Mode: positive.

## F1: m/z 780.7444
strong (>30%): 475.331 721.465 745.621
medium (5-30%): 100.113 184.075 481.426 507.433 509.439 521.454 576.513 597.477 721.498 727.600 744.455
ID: Ion formula probably C49H98NO5+. Observed at 582 s.

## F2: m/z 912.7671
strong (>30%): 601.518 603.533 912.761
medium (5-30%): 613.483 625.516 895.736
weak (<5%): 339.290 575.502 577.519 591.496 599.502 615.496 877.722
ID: Ion formula probably C57H102NO7+. Observed at 593 s.
Peak assignments: 912.761: C57H102NO7+ (precursor); 895.736: C57H99O7+ (NH3 lost); 625.516: C41H69O4+; 613.483: C39H65O5+; 603.533: C39H71O4+; 601.518: C39H69O4+; 599.502: C39H67O4+

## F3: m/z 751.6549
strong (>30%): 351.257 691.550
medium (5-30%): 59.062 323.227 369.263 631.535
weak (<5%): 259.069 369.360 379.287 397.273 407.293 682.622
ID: The ion is C45H87N2O6+. Another ion of the same compound would help confirm this. Observed at 558 s.

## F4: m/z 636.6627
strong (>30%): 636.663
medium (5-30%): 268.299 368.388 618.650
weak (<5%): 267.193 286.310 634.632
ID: The ion is C42H86NO2+. Observed at 565 s.
Peak assignments: 636.663: C42H86NO2+ (precursor); 368.388: C24H50NO+; 286.310: C18H40NO+; 268.299: C18H38N+

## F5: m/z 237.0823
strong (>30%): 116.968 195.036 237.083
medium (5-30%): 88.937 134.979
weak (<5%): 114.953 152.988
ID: Reads as calcium adduct ion (CaC8H21O3S+). Observed at 552 s.

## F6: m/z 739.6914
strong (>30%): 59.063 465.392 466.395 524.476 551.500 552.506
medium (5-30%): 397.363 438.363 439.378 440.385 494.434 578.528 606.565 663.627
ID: Ion formula probably C45H91N2O5+. Another ion of the same compound would help confirm this. Observed at 580 s.

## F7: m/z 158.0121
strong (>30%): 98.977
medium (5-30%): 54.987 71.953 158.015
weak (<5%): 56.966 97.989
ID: Likely inorganic or metal-containing ion. Observed at 574 s.

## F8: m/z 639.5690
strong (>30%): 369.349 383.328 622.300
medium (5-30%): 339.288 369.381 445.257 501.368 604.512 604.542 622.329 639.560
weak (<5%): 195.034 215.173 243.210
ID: Ion formula probably C43H75O3+. Another ion of the same compound would help confirm this. Observed at 574 s.

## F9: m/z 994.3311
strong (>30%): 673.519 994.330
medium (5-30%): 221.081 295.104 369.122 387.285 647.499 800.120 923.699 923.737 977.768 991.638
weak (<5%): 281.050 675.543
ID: Likely siloxane background ion. A better scan would help confirm this. Observed at 599 s.

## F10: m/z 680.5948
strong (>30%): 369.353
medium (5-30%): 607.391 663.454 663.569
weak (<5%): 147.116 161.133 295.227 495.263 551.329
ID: Tentatively CCCc1oc(CCCCCCCCC(=O)OC2CCC3(C)C(=CCC4C3CCC3(C)C(C(C)CCCC(C)C)CCC43)C2)c(C)c1C or a related isomer (C45H74O3, [M+NH4]+). Class: Steroids and steroid derivatives. Observed at 605 s.
Peak assignments: 663.569: C45H75O3+ (NH3 lost); 369.353: C27H45+; 295.227: C18H31O3+

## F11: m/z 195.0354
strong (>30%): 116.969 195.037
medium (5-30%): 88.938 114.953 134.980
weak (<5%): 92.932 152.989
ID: Likely inorganic or metal-containing ion. Observed at 582 s.

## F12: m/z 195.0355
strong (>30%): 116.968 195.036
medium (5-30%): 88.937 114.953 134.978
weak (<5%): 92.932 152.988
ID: Likely inorganic or metal-containing ion. Observed at 551 s.

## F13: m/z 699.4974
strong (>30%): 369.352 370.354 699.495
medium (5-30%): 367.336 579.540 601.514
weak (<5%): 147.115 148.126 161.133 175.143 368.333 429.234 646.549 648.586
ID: Ion formula probably C37H73NaO8P+. A better scan would help confirm this. Observed at 554 s.

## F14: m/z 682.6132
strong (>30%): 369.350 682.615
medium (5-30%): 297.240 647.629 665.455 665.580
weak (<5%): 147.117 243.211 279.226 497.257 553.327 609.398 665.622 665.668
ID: Ion formula probably C45H80NO3+. Another ion of the same compound would help confirm this. Observed at 585 s.
Peak assignments: 682.615: C45H80NO3+ (precursor); 369.350: C27H45+

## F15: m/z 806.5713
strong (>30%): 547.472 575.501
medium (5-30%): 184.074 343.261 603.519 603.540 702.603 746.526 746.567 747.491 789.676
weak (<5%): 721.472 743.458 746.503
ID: Tentatively the lipid PC 38:6 (C46H80NO8P, [M+H]+). Observed at 555 s.
Peak assignments: 702.603: C44H80NO5+; 575.501: C37H67O4+; 547.472: C35H63O4+; 184.074: C5H15NO4P+

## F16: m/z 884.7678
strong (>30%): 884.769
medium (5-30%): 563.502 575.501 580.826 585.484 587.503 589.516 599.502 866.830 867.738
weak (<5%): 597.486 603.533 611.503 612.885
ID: The ion is C56H102NO6+. Observed at 614 s.

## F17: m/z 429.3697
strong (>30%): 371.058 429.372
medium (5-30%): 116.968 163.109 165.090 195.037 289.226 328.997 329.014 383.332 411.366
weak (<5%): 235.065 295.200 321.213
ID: Ion formula probably C29H49O2+. A better scan would help confirm this. Observed at 554 s.

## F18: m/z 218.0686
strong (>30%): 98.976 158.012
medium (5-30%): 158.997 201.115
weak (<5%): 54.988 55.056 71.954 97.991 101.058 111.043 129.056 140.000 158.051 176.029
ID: Reads as calcium adduct ion (CaC7H16NO4+). Observed at 552 s.

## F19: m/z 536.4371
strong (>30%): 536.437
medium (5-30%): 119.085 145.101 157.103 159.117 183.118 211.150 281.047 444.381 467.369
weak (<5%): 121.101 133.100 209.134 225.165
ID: By mass alone: 159.117 C12H15+, 145.101 C11H13+, 121.101 C9H13+, 119.085 C9H11+. Observed at 577 s.

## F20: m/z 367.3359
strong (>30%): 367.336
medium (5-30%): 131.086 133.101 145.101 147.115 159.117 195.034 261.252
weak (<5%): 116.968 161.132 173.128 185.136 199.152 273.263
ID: Ion formula probably C27H43+. Observed at 559 s.

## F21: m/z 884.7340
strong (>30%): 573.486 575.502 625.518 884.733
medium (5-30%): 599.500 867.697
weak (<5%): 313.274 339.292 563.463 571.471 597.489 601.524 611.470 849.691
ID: Ion formula probably C55H98NO7+. Observed at 578 s.
Peak assignments: 884.733: C55H98NO7+ (precursor); 625.518: C41H69O4+; 601.524: C39H69O4+; 597.489: C39H65O4+; 575.502: C37H67O4+; 573.486: C37H65O4+; 313.274: C19H37O3+

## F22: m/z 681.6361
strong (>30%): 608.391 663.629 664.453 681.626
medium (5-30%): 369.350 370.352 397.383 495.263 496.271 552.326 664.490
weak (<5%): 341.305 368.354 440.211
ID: The ion is C43H85O5+. A better scan would help confirm this. Much of the strong signal is not assigned to this ion. Observed at 582 s.

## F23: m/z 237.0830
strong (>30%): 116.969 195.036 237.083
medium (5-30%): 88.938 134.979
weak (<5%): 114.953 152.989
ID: Reads as calcium adduct ion (CaC8H21O3S+). Observed at 579 s.

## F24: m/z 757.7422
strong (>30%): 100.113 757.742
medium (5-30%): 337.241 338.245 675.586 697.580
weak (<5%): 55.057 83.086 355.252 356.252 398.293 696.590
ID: By mass alone: 100.113 C6H14N+, 83.086 C6H11+. Observed at 558 s.

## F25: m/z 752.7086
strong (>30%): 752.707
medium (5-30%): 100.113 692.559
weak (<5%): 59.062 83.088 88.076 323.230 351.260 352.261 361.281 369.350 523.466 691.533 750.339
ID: By mass alone: 100.113 C6H14N+, 88.076 C4H10NO+. Observed at 560 s.

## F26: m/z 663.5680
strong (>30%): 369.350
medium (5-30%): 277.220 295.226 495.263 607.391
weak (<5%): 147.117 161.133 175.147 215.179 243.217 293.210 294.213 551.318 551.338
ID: Ion formula probably C45H75O3+. Another ion of the same compound would help confirm this. Observed at 572 s.
Peak assignments: 369.350: C27H45+; 295.226: C18H31O3+

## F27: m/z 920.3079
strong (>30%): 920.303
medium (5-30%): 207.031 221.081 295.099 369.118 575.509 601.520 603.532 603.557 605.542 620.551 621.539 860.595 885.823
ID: Likely siloxane background ion. A better scan would help confirm this. Observed at 586 s.

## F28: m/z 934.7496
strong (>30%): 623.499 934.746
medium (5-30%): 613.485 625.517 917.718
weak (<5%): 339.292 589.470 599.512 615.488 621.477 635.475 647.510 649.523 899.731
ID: Ion formula probably C59H100NO7+. Observed at 579 s.

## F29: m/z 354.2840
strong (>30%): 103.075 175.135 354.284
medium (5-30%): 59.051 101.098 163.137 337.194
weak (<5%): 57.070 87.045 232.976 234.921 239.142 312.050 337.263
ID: Ion formula probably C17H40NO6+. A better scan would help confirm this. Observed at 574 s.
Peak assignments: 354.284: C17H40NO6+ (precursor); 175.135: C12H17N+•; 103.075: C5H11O2+; 87.045: C4H7O2+; 57.070: C4H9+

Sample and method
Organism: Homo sapiens
Clinical group: bipolar disorder (type I)
Method: positive mode QTOF
Material: fasted plasma
Data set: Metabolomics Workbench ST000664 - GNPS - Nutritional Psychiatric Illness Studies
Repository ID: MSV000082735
